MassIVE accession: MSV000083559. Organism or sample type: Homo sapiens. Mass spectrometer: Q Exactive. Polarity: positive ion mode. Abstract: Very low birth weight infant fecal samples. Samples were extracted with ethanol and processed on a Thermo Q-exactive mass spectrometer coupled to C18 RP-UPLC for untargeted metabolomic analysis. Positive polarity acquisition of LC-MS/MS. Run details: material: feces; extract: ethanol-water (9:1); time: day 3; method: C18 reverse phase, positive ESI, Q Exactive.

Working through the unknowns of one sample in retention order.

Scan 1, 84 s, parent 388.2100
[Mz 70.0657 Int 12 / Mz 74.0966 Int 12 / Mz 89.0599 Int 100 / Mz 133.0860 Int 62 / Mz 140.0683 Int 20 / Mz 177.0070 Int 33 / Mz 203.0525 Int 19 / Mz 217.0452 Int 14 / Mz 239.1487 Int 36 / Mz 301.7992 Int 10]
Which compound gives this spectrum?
Ion formula probably C22H30NO5+. This scan alone may not settle the call. Estimated probability 0.71.
Assigned peaks: m/z 74.0966 C4H12N+; m/z 70.0657 C4H8N+

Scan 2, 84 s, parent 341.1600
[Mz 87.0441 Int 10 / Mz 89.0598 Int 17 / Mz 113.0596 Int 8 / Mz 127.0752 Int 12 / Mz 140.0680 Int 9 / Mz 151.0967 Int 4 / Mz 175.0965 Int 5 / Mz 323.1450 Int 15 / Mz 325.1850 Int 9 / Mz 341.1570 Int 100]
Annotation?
Small ions: 89.0598 C4H9O2+, 87.0441 C4H7O2+. No confident formula. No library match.

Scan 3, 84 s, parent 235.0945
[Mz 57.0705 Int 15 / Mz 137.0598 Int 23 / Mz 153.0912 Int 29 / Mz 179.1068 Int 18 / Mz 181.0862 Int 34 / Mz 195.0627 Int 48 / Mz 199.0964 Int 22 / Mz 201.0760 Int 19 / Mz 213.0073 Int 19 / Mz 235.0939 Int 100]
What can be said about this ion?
Ion formula probably C11H16NaO4+. Estimated probability 0.63.
Assigned peaks: m/z 235.0939 C11H16NaO4+ precursor; m/z 199.0964 C10H15O4+ (CHNa lost); m/z 195.0627 C8H12NaO4+ (C3H4 lost); m/z 181.0862 C10H13O3+ (CH3NaO lost); m/z 153.0912 C9H13O2+ (C2H3NaO2 lost); m/z 137.0598 C8H9O2+ (C3H7NaO2 lost); m/z 57.0705 C4H9+

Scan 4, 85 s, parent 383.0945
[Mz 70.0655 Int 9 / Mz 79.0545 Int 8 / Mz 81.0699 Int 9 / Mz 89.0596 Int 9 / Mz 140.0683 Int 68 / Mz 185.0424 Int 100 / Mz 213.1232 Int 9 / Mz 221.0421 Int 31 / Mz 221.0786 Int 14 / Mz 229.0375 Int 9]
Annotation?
Losses from the precursor: C6H10O5 to 221.0421. Small ions: 89.0596 C4H9O2+, 81.0699 C6H9+, 79.0545 C6H7+, 70.0655 C4H8N+. No confident formula. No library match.

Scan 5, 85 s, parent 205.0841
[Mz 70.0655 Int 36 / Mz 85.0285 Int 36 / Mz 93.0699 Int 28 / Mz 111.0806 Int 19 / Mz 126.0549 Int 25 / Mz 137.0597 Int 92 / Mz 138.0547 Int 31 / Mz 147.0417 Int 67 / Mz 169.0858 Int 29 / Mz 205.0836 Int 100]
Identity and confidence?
Small ions: 93.0699 C7H9+, 85.0285 C4H5O2+, 70.0655 C4H8N+. No confident formula. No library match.

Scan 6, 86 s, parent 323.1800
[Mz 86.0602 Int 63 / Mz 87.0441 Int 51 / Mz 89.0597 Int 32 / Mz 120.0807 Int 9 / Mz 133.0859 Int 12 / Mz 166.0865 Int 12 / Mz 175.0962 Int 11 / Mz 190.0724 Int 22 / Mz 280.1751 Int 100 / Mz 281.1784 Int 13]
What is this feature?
Losses from the precursor: HNCO to 280.1751. Small ions: 120.0807 C8H10N+, 89.0597 C4H9O2+, 87.0441 C4H7O2+, 86.0602 C4H8NO+. Formula candidates: C13H27N2O7+ (score 0.13, explains 92%). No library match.

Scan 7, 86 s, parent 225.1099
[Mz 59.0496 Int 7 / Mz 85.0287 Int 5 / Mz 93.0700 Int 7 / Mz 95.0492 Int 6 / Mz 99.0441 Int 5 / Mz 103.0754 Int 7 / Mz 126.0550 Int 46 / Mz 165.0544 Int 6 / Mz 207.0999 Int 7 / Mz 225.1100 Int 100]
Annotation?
Ion formula probably C10H18NaO4+. This scan alone may not settle the call.

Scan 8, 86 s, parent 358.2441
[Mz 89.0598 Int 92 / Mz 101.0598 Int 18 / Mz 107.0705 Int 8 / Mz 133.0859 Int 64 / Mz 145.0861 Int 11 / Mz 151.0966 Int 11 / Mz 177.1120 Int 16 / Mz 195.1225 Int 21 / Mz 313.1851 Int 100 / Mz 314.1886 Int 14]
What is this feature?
Likely formula C15H32O8 ([M+NH4]+, ion C15H36NO8+). Estimated probability 0.82.
Assigned peaks: m/z 313.1851 C13H29O8+ (C2H7N lost); m/z 195.1225 C8H19O5+; m/z 177.1120 C8H17O4+; m/z 151.0966 C6H15O4+; m/z 145.0861 C7H13O3+; m/z 133.0859 C6H13O3+; m/z 107.0705 C4H11O3+; m/z 101.0598 C5H9O2+; m/z 89.0598 C4H9O2+

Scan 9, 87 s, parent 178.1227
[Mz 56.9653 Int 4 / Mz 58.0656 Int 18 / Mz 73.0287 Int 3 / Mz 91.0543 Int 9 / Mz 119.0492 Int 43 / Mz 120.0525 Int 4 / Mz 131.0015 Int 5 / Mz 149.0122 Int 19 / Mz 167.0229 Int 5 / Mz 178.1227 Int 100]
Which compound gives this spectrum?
Tentatively trimethyl(phenacyl)azanium, C[N+](C)(C)CC(=O)c1ccccc1 or a related isomer (C11H16NO, [M]+). Estimated probability 0.51.
Possible structures for C11H16NO [M]+ (probability): trimethyl(phenacyl)azanium, C[N+](C)(C)CC(=O)c1ccccc1 0.50; none of these 0.50
Assigned peaks: m/z 178.1227 C11H16NO+ precursor; m/z 119.0492 C8H7O+ (C3H9N lost); m/z 91.0543 C7H7+ (C4H9NO lost); m/z 58.0656 C3H8N+

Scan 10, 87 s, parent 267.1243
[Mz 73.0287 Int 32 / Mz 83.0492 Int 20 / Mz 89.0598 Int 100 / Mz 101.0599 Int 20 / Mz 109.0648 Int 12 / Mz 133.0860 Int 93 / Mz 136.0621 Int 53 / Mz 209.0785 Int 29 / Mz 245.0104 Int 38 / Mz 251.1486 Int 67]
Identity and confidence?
Small ions: 89.0598 C4H9O2+, 73.0287 C3H5O2+. No confident formula. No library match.

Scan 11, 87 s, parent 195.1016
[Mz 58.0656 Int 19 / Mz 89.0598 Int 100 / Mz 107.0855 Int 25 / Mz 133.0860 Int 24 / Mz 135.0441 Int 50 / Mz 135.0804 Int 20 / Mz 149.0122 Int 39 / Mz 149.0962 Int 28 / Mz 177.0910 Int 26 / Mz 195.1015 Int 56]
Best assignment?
Likely formula C11H14O3 ([M+H]+, ion C11H15O3+). Estimated probability 0.87.
Assigned peaks: m/z 195.1015 C11H15O3+ precursor; m/z 177.0910 C11H13O2+ (H2O lost); m/z 149.0962 C10H13O+ (CH2O2 lost); m/z 135.0804 C9H11O+ (C2H4O2 lost); m/z 135.0441 C8H7O2+ (C3H8O lost); m/z 107.0855 C8H11+ (C3H4O3 lost)

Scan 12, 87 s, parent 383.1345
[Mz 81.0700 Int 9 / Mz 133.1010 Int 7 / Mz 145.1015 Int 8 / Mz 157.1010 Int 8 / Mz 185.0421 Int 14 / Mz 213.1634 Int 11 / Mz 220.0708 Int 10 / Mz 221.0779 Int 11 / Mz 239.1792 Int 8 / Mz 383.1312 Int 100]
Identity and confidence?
Small ions: 157.1010 C12H13+, 145.1015 C11H13+, 133.1010 C10H13+, 81.0700 C6H9+. No confident formula. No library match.

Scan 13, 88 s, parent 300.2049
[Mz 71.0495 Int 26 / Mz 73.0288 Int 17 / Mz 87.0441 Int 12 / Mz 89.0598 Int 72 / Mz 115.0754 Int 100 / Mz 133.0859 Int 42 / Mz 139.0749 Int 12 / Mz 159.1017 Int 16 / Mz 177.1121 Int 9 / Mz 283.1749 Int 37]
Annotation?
Small ions: 89.0598 C4H9O2+, 87.0441 C4H7O2+, 73.0288 C3H5O2+. No confident formula. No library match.

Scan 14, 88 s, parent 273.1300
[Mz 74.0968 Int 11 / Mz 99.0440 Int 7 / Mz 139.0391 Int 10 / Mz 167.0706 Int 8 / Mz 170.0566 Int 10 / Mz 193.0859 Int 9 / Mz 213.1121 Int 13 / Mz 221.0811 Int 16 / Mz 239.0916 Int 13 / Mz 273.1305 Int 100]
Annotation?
Ion formula probably C11H22NaO6+. Another ion of the same compound would help confirm this. Estimated probability 0.80.
Assigned peaks: m/z 273.1305 C11H22NaO6+ precursor; m/z 213.1121 C11H17O4+ (H5NaO2 lost); m/z 167.0706 C9H11O3+; m/z 139.0391 C7H7O3+; m/z 99.0440 C5H7O2+

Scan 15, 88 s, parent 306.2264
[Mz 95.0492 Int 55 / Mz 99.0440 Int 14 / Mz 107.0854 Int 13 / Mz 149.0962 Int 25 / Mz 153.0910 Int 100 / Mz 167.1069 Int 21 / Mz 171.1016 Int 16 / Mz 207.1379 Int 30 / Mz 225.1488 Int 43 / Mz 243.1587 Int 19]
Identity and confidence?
Ion formula probably C15H32NO5+. Estimated probability 0.69.
Assigned peaks: m/z 243.1587 C13H23O4+ (C2H9NO lost); m/z 225.1488 C13H21O3+ (C2H11NO2 lost); m/z 207.1379 C13H19O2+ (C2H13NO3 lost); m/z 167.1069 C10H15O2+; m/z 153.0910 C9H13O2+; m/z 149.0962 C10H13O+; m/z 107.0854 C8H11+; m/z 99.0440 C5H7O2+; m/z 95.0492 C6H7O+

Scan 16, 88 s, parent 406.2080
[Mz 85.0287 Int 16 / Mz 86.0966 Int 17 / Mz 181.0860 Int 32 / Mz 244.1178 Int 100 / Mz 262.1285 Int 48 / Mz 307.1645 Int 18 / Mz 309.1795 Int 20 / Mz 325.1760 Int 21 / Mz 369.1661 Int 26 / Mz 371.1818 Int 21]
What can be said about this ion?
Ion formula probably C18H32NO9+. This spectrum alone may not be enough to confirm it. Estimated probability 0.62.
Assigned peaks: m/z 262.1285 C11H20NO6+; m/z 244.1178 C11H18NO5+; m/z 181.0860 C10H13O3+; m/z 85.0287 C4H5O2+

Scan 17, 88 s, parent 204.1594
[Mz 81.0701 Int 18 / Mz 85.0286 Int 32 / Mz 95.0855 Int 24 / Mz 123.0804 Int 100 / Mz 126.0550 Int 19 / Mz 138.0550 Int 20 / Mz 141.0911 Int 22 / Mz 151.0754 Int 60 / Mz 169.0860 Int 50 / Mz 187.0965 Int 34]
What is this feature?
Likely formula C10H18O3 ([M+NH4]+, ion C10H22NO3+). Estimated probability 0.75.
Assigned peaks: m/z 141.0911 C8H13O2+ (C2H9NO lost); m/z 123.0804 C8H11O+ (C2H11NO2 lost); m/z 95.0855 C7H11+; m/z 85.0286 C4H5O2+; m/z 81.0701 C6H9+

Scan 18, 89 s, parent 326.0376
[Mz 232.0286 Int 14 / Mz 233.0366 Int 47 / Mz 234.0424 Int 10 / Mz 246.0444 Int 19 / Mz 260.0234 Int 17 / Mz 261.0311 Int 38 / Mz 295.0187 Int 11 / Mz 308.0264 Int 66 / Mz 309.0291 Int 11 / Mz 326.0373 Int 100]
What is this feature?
Likely Urothion, CSc1c(C(O)CO)sc2nc3nc(N)[nH]c(=O)c3nc12 (C11H11N5O3S2, [M+H]+). Class: Pteridines and derivatives. Estimated probability 0.76.
Possible structures for C11H11N5O3S2 [M+H]+ (probability): Urothion, CSc1c(C(O)CO)sc2nc3nc(N)[nH]c(=O)c3nc12 0.76; none of these 0.24
Assigned peaks: m/z 326.0373 C11H12N5O3S2+ precursor; m/z 308.0264 C11H10N5O2S2+ (H2O lost); m/z 295.0187 C10H9N5O2S2+•; m/z 261.0311 C10H7N5O2S+•; m/z 260.0234 C10H6N5O2S+ (CH6OS lost); m/z 246.0444 C10H8N5OS+ (CH4O2S lost); m/z 232.0286 C9H6N5OS+ (C2H6O2S lost)

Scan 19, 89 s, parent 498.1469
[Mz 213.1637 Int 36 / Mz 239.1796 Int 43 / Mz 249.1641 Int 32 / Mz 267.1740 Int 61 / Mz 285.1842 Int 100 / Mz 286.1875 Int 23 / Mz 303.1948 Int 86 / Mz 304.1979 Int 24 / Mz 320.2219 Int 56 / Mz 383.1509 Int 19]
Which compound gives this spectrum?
No confident formula. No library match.

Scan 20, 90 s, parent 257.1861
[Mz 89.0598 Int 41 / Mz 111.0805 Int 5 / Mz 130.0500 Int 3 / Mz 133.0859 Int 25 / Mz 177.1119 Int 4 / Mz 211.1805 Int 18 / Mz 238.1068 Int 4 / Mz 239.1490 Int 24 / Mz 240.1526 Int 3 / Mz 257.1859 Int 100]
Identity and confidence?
Likely formula C13H24N2O3 ([M+H]+, ion C13H25N2O3+). Estimated probability 0.80.
Possible structures for C13H24N2O3 [M+H]+ (probability): 2-amino-6-(cyclohexanecarbonylamino)hexanoic acid, NC(CCCCNC(=O)C1CCCCC1)C(=O)O 0.11; CCCCCC=CCNC(CCC(N)=O)C(=O)O 0.03; none of these 0.86
Assigned peaks: m/z 257.1859 C13H25N2O3+ precursor; m/z 211.1805 C12H23N2O+ (CH2O2 lost); m/z 130.0500 C5H8NO3+; m/z 111.0805 C7H11O+

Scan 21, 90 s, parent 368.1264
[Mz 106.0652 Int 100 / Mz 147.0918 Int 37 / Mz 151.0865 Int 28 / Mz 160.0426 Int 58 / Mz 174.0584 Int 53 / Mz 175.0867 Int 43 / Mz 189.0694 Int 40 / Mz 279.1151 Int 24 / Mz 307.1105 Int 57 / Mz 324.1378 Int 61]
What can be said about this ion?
Tentatively CC1(C)SC(C(NC(=O)C(N)c2ccccc2)C(=O)O)NC1C(=O)O or a related isomer (C16H21N3O5S, [M+H]+). Class: Carboxylic acids and derivatives. Estimated probability 0.58.
Possible structures for C16H21N3O5S [M+H]+ (probability): CC1(C)SC(C(NC(=O)C(N)c2ccccc2)C(=O)O)NC1C(=O)O 0.58; none of these 0.42
Assigned peaks: m/z 324.1378 C15H22N3O3S+ (CO2 lost); m/z 307.1105 C15H19N2O3S+ (CH3NO2 lost); m/z 279.1151 C14H19N2O2S+ (C2H3NO3 lost); m/z 175.0867 C10H11N2O+; m/z 174.0584 C7H12NO2S+; m/z 160.0426 C6H10NO2S+; m/z 151.0865 C8H11N2O+; m/z 147.0918 C9H11N2+; m/z 106.0652 C7H8N+

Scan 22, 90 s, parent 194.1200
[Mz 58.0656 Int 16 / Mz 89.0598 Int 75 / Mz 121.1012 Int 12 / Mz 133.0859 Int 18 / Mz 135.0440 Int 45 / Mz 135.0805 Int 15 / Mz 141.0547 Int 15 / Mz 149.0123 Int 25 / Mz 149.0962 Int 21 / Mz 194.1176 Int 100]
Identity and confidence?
Likely formula C11H15NO2 ([M+H]+, ion C11H16NO2+). Estimated probability 0.81.
Assigned peaks: m/z 194.1176 C11H16NO2+ precursor; m/z 149.0962 C10H13O+ (CH3NO lost); m/z 135.0805 C9H11O+ (C2H5NO lost); m/z 135.0440 C8H7O2+ (C3H9N lost); m/z 121.1012 C9H13+ (C2H3NO2 lost); m/z 58.0656 C3H8N+

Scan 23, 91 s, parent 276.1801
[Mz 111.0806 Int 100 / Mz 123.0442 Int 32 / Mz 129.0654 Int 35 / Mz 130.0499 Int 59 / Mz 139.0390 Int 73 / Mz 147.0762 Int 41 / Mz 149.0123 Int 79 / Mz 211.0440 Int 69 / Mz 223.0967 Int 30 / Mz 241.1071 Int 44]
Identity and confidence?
Composition C13H26NO5+; not identified further. This scan alone may not settle the call. Estimated probability 0.97.
Assigned peaks: m/z 139.0390 C7H7O3+; m/z 130.0499 C5H8NO3+; m/z 123.0442 C7H7O2+; m/z 111.0806 C7H11O+

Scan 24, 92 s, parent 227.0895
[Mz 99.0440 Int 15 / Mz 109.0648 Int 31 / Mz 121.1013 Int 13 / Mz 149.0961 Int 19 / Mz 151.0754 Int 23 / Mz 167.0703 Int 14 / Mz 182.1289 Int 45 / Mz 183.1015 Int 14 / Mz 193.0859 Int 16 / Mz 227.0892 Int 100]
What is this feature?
No confident formula. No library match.

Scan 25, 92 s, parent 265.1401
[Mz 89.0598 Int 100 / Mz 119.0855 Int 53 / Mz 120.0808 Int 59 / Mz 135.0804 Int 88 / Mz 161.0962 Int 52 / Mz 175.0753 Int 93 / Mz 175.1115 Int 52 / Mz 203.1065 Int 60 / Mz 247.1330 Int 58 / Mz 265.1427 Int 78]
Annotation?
Small ions: 89.0598 C4H9O2+. No confident formula. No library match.

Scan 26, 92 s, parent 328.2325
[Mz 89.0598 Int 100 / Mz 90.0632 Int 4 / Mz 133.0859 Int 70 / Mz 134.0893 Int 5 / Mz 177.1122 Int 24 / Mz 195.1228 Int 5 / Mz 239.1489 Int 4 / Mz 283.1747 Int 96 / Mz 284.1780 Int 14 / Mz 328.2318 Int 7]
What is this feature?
Tentatively CCOCCOCCOCCOCCOCCOCCO (C14H30O7, [M+NH4]+). Class: Organooxygen compounds. Estimated probability 0.63.
Possible structures for C14H30O7 [M+NH4]+ (probability): CCOCCOCCOCCOCCOCCOCCO 0.63; none of these 0.37
Assigned peaks: m/z 328.2318 C14H34NO7+ precursor; m/z 283.1747 C12H27O7+ (C2H7N lost); m/z 195.1228 C8H19O5+; m/z 177.1122 C8H17O4+; m/z 133.0859 C6H13O3+; m/z 89.0598 C4H9O2+

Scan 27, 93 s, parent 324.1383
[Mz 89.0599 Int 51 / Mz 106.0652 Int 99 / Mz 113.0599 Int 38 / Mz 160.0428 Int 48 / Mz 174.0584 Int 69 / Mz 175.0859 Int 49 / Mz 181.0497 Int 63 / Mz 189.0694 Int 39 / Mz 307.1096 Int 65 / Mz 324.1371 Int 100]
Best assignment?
Tentatively CC1(C)SC(CNC(=O)C(N)c2ccccc2)NC1C(=O)O (C15H21N3O3S, [M+H]+). Class: Carboxylic acids and derivatives. This scan alone may not settle the call. Estimated probability 0.62.
Possible structures for C15H21N3O3S [M+H]+ (probability): CC1(C)SC(CNC(=O)C(N)c2ccccc2)NC1C(=O)O 0.62; none of these 0.38
Assigned peaks: m/z 324.1371 C15H22N3O3S+ precursor; m/z 307.1096 C15H19N2O3S+ (NH3 lost); m/z 189.0694 C7H13N2O2S+; m/z 175.0859 C10H11N2O+; m/z 174.0584 C7H12NO2S+; m/z 160.0428 C6H10NO2S+; m/z 113.0599 C6H9O2+; m/z 106.0652 C7H8N+

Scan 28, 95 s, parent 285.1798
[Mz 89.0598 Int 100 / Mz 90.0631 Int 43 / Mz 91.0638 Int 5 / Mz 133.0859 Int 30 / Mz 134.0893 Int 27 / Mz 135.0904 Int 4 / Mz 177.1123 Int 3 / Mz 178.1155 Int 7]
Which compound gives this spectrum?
Ion formula probably C12H27O7+. What was isolated is the M+2 isotope of that ion. Estimated probability 0.54.

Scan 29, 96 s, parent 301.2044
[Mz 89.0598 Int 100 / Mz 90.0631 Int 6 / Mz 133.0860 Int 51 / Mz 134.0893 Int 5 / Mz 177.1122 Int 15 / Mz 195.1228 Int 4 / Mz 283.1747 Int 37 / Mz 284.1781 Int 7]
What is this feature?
Tentatively Hexaethylene glycol, OCCOCCOCCOCCOCCOCCO (C12H26O7, [M+NH4]+). What was isolated is the M+1 isotope of that ion. Estimated probability 0.64.

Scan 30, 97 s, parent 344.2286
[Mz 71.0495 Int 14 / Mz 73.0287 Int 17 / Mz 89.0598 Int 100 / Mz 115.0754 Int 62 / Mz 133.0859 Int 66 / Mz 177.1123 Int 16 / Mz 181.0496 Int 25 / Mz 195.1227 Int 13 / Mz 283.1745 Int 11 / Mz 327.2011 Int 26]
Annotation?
Tentatively heptaethylene glycol, OCCOCCOCCOCCOCCOCCOCCO (C14H30O8, [M+NH4]+). Class: Organooxygen compounds. Estimated probability 0.61.
Possible structures for C14H30O8 [M+NH4]+ (probability): heptaethylene glycol, OCCOCCOCCOCCOCCOCCOCCO 0.61; none of these 0.39
Assigned peaks: m/z 327.2011 C14H31O8+ (NH3 lost); m/z 283.1745 C12H27O7+ (C2H7NO lost); m/z 195.1227 C8H19O5+; m/z 177.1123 C8H17O4+; m/z 133.0859 C6H13O3+; m/z 115.0754 C6H11O2+; m/z 89.0598 C4H9O2+; m/z 73.0287 C3H5O2+; m/z 71.0495 C4H7O+
